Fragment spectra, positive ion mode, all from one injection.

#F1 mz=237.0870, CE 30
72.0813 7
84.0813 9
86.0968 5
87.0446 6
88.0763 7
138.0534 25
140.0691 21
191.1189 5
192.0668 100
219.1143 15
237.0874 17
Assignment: Tentatively Formylkynurenine, NC(CC(=O)c1ccccc1NC=O)C(=O)O or a related isomer (C11H12N2O4, [M+H]+). This scan alone may not settle the call. Estimated probability 0.57.
Annotated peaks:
237.0874 C11H13N2O4+ (precursor)
192.0668 C10H10NO3+ loss of CH3NO
87.0446 C4H7O2+
84.0813 C5H10N+
Structure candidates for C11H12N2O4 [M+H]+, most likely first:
Formylkynurenine, NC(CC(=O)c1ccccc1NC=O)C(=O)O: 17%
not listed: 83%

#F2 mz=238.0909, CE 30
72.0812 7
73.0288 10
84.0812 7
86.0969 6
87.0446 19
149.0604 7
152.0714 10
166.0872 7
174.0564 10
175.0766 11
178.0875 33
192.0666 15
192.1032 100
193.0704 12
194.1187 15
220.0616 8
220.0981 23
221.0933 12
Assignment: Ion formula probably C11H13N2O4+. What was isolated is the M+1 isotope of that ion.

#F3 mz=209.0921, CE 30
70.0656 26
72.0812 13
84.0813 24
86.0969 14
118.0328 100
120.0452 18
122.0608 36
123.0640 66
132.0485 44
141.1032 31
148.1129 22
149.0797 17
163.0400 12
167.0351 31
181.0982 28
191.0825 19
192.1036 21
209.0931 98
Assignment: Likely formula C10H12N2O3 ([M+H]+, ion C10H13N2O3+).

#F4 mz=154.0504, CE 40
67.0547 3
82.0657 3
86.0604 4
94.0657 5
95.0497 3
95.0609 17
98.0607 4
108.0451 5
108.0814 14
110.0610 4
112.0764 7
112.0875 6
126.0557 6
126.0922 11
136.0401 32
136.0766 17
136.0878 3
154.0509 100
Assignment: Likely formula C7H7NO3 ([M+H]+, ion C7H8NO3+).

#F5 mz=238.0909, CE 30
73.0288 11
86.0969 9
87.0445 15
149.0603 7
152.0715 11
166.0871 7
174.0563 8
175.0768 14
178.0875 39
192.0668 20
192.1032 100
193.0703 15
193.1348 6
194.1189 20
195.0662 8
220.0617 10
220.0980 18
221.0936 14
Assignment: Ion formula probably C11H13N2O4+. What was isolated is the M+1 isotope of that ion.

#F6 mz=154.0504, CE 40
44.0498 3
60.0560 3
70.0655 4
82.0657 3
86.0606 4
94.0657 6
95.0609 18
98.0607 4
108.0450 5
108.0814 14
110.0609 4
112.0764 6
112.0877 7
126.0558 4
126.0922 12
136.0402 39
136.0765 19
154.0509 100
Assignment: Likely formula C7H7NO3 ([M+H]+, ion C7H8NO3+).

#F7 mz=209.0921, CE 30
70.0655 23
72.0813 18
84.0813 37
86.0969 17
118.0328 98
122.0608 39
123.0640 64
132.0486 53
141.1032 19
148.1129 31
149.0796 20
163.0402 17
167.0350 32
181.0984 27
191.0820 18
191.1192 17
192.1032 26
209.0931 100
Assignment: Likely formula C10H12N2O3 ([M+H]+, ion C10H13N2O3+).

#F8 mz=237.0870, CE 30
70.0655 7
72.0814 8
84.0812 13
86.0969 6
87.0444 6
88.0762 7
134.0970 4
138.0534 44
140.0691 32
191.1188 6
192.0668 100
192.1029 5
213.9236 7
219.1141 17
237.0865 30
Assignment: Tentatively Formylkynurenine, NC(CC(=O)c1ccccc1NC=O)C(=O)O or a related isomer (C11H12N2O4, [M+H]+). This scan alone may not settle the call. Estimated probability 0.55.
Annotated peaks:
237.0865 C11H13N2O4+ (precursor)
192.0668 C10H10NO3+ loss of CH3NO
134.0970 C9H12N+
87.0444 C4H7O2+
84.0812 C5H10N+
70.0655 C4H8N+
Structure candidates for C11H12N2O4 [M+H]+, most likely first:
Formylkynurenine, NC(CC(=O)c1ccccc1NC=O)C(=O)O: 15%
not listed: 85%

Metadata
MS platform: Thermo Orbitrap Exploris 480
Sample: material: feces; extract: 50% methanol, C18 solid phase extraction; clinical group: ME/CFS patient; sample source: Fecal sample; condition: MECFS; chromatography: Reversed phase; CORTECS UPLC T3 (50 x 2.1mm, 1.6um)
Title: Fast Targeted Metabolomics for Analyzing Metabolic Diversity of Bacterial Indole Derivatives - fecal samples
